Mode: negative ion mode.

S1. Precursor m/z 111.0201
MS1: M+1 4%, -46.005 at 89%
41.9986 100 CNO- loss of C3H3NO
42.5690 6
47.6012 5
50.6096 5
58.1730 5
64.6435 4
72.8893 4
111.0203 61 C4H3N2O2- (precursor)
Composition C4H3N2O2-; not identified further. A better scan would help confirm this. (p = 0.98). Retention 2.4 min. Collision energy 77.

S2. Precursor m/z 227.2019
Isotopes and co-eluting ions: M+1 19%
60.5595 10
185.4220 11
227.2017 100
Tentative composition C14H27O2-. A better scan would help confirm this. Retention 2.4 min. Collision energy 77.

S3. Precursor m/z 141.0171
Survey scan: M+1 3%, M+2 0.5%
59.0139 100 C2H3O2- loss of C2H3NaO2
Tentative composition C4H6NaO4-. Another ion of the same compound would help confirm this. (p = 0.86). Retention 2.4 min. Collision energy 77.

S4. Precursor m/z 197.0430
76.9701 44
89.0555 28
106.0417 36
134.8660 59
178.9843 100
Reads as inorganic or metal-containing ion. (p = 0.80). Retention 2.4 min. Collision energy 77.

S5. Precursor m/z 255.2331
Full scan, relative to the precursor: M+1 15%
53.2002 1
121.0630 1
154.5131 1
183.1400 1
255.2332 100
Composition C16H31O2-; not identified further. A better scan would help confirm this. Retention 2.4 min. Collision energy 77.

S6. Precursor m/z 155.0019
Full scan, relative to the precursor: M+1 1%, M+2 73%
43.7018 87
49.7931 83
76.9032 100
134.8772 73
Tentative composition C3H7O5S-. A better scan would help confirm this. Much of the strong signal is not assigned to this ion. Retention 2.4 min. Collision energy 77.

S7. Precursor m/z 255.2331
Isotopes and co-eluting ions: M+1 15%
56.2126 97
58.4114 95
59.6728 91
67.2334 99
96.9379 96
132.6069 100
Tentative composition C16H31O2-. A better scan would help confirm this. Much of the strong signal is not assigned to this ion. Retention 2.4 min. Collision energy 77.

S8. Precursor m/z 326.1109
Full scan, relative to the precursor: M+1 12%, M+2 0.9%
51.9867 3
59.0140 8 C2H3O2-
62.0764 3
65.0151 3
92.0250 3
134.0473 100 C5H4N5- deprotonated adenine
143.1526 3
146.0533 3
266.0866 3
272.0895 3
[M+CH3COO]- of C10H13N5O4, probably Adenosine, Nc1ncnc2c1ncn2C1OC(CO)C(O)C1O. Class: Purine nucleosides. (p = 0.71). Retention 2.4 min. Collision energy 77.
Structure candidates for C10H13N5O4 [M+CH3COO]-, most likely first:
- Adenosine, Nc1ncnc2c1ncn2C1OC(CO)C(O)C1O (71%)
- none of these (29%)

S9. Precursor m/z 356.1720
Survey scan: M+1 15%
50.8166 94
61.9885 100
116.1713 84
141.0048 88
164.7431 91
Tentative composition C17H26NO7-. A better scan would help confirm this. Much of the strong signal is not assigned to this ion. Retention 2.4 min. Collision energy 77.

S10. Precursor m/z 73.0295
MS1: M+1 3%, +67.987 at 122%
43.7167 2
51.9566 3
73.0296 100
Tentative composition C3H5O2-. A better scan would help confirm this. Retention 2.4 min. Collision energy 77.

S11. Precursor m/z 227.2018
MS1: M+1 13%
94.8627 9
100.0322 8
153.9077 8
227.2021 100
Tentative composition C14H27O2-. Retention 2.4 min. Collision energy 77.

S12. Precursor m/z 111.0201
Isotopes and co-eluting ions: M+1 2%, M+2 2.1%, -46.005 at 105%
41.9986 100 CNO- loss of C3H3NO
44.4392 5
50.8089 5
52.3907 5
78.1232 5
111.0202 62 C4H3N2O2- (precursor)
Composition C4H3N2O2-; not identified further. A better scan would help confirm this. (p = 0.98). Retention 2.4 min. Collision energy 77.

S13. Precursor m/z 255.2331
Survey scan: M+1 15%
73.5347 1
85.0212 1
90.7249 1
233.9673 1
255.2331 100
Composition C16H31O2-; not identified further. A better scan would help confirm this. Retention 2.5 min. Collision energy 77.

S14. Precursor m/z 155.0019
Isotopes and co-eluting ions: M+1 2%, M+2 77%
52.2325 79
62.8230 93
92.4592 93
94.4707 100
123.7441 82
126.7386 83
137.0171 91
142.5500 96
Tentative composition C3H7O5S-. A better scan would help confirm this. Much of the strong signal is not assigned to this ion. Retention 2.5 min. Collision energy 77.

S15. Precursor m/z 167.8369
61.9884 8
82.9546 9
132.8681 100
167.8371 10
Reads as inorganic or metal-containing ion. (p = 0.80). Retention 2.5 min. Collision energy 77.

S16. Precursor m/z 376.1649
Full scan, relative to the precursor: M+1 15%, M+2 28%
85.5693 36
116.0719 48 C5H10NO2-
227.7301 35
340.1884 100 C16H26N3O5- loss of HCl
C16H27ClN3O5-; most likely C16H27N3O5 as [M+Cl]-. No structure assigned. Another ion of the same compound would help confirm this. (p = 0.91). Retention 2.5 min. Collision energy 77.

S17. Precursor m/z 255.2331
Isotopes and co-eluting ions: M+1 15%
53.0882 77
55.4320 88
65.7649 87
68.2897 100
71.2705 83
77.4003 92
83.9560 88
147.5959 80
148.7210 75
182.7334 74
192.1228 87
Composition C16H31O2-; not identified further. A better scan would help confirm this. Much of the strong signal is not assigned to this ion. Retention 2.5 min. Collision energy 77.

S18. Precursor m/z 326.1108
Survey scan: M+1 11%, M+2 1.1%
58.6563 4
59.0138 5 C2H3O2-
128.7175 5
130.8827 4
134.0475 100 C5H4N5- deprotonated adenine
[M+CH3COO]- of C10H13N5O4, probably Adenosine, Nc1ncnc2c1ncn2C1OC(CO)C(O)C1O. Class: Purine nucleosides. (p = 0.72). Retention 2.5 min. Collision energy 77.
Structure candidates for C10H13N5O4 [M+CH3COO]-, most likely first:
- Adenosine, Nc1ncnc2c1ncn2C1OC(CO)C(O)C1O (72%)
- none of these (28%)

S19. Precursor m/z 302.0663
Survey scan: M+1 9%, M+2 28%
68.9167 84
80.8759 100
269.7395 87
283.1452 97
Tentative composition C10H13ClN5O4-. Much of the strong signal is not assigned to this ion. Retention 2.5 min. Collision energy 77.

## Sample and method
Organism: Escherichia coli
Instrument: Thermo Orbitrap Exploris 240
Strain: clinical isolate
Dose: 4x MIC
Material: bacterial cell pellet
Time: 0 h
Title: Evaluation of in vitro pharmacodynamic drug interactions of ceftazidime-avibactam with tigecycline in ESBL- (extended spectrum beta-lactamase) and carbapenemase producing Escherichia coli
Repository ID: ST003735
